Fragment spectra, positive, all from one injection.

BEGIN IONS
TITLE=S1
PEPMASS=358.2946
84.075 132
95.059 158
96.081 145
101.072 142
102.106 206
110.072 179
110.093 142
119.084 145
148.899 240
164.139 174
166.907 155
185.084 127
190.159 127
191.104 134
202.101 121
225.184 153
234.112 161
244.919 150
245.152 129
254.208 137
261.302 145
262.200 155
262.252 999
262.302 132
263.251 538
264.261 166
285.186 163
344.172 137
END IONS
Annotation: Best ion formula, uncertain: C20H40NO4+. Some main peaks are unassigned, so the spectrum may be mixed. tR 305 s.

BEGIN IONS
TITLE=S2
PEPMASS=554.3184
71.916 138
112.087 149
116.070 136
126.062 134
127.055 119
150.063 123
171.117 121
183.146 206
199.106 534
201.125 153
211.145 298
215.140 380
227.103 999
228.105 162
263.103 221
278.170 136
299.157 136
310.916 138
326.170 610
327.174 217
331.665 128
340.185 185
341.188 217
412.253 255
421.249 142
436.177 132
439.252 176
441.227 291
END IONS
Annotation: Low-mass fragments fit 171.117 C13H15+, 127.055 C10H7+, 116.070 C5H10NO2+. No confident formula. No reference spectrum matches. tR 205 s.

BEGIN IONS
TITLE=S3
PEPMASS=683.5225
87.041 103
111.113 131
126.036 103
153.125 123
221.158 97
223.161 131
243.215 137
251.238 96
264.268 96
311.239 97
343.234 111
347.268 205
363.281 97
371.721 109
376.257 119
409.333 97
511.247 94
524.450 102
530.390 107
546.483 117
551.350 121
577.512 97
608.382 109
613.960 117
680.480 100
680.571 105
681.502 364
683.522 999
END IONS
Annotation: No confident formula. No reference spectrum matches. tR 718 s.

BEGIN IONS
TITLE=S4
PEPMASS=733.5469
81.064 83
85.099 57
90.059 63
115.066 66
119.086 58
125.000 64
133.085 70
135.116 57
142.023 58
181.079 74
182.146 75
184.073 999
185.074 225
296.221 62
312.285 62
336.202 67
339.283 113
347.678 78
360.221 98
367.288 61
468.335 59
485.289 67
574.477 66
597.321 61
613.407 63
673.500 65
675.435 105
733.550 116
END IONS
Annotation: Best ion formula, uncertain: C39H78N2O8P+. tR 597 s.
Peak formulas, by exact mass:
  119.086 C9H11+
  125.000 C2H6O4P+
  135.116 C10H15+
  296.221 C17H30NO3+
  733.550 precursor

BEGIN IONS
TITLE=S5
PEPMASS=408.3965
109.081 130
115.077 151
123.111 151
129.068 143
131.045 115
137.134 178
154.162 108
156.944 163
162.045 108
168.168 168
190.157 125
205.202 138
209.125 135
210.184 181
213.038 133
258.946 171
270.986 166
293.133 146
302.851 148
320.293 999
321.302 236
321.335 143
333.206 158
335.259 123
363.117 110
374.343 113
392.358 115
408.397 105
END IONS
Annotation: Formula candidates: C25H50N3O+ (36% of fragment height). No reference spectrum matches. tR 355 s.

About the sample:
Study organism: Homo sapiens
Acquired on: maXis
Preparation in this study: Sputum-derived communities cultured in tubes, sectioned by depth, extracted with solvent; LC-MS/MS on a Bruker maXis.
Sample metadata: treatment: untreated; material: sputum culture section
Study: 3D WinCF Tubes
Tags: cystic fibrosis
Repository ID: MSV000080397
